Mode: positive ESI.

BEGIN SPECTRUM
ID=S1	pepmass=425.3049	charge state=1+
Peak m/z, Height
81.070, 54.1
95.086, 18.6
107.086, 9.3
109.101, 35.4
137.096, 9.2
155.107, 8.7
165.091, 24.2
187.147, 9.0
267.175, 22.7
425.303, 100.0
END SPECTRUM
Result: Ranked ion formulas (unconfirmed): C28H41O3+, score 0.85. Under C28H41O3+: fragments: 267.175 C19H23O+, 165.091 C10H13O2+, 155.107 C9H15O2+, 137.096 C9H13O+, 109.101 C8H13+, 107.086 C8H11+, 95.086 C7H11+, 81.070 C6H9+. Eluted at 469 s.

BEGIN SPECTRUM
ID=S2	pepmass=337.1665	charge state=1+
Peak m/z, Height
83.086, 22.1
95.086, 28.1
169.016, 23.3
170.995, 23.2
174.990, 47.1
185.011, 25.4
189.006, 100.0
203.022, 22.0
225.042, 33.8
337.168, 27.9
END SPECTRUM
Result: Low-mass fragments fit 95.086 C7H11+, 83.086 C6H11+. Eluted at 476 s.

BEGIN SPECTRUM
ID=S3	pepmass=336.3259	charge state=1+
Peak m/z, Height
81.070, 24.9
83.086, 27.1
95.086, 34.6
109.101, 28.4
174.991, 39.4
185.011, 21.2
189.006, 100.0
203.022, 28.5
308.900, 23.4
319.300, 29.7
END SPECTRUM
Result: Precursor loses NH3 to 319.300. Low-mass fragments fit 109.101 C8H13+, 95.086 C7H11+, 83.086 C6H11+, 81.070 C6H9+. Eluted at 479 s.

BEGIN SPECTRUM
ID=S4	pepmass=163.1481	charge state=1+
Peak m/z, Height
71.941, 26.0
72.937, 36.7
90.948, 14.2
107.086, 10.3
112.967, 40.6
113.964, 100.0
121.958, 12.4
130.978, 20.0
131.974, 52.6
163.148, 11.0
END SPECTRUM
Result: Tentative composition C12H19+. The call may need more than this one scan. Much of the strong signal is not assigned to this ion. Eluted at 480 s.

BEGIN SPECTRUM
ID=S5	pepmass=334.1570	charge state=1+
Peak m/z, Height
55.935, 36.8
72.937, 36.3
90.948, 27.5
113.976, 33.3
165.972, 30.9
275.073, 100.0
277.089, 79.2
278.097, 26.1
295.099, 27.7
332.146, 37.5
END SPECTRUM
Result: Probably not a sample metabolite as such: iron adduct ion, FeC15H33NOCl+. (p = 0.90). Eluted at 480 s.

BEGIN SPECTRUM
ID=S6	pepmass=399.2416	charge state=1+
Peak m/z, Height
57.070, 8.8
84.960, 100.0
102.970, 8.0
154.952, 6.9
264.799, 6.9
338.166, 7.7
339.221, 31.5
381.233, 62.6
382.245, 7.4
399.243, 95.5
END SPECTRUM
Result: Precursor loses H2O to 381.233, C2H4O2 to 339.221. Low-mass fragments fit 57.070 C4H9+. Eluted at 481 s.

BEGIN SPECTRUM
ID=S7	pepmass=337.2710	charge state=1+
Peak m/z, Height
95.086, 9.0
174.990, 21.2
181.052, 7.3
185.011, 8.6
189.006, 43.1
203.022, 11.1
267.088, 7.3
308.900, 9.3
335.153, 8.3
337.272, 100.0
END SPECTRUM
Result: Low-mass fragments fit 95.086 C7H11+. Eluted at 482 s.

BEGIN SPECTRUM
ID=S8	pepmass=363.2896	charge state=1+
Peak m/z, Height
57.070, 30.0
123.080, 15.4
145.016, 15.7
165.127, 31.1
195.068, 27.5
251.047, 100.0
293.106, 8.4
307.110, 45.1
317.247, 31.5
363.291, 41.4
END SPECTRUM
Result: Precursor loses C2H6O to 317.247. Low-mass fragments fit 123.080 C8H11O+, 57.070 C4H9+. Eluted at 484 s.

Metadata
Organism: Homo sapiens
Acquired on: Q Exactive
Material: feces
Method: C18 RP-UHPLC Q Exactive positive
Data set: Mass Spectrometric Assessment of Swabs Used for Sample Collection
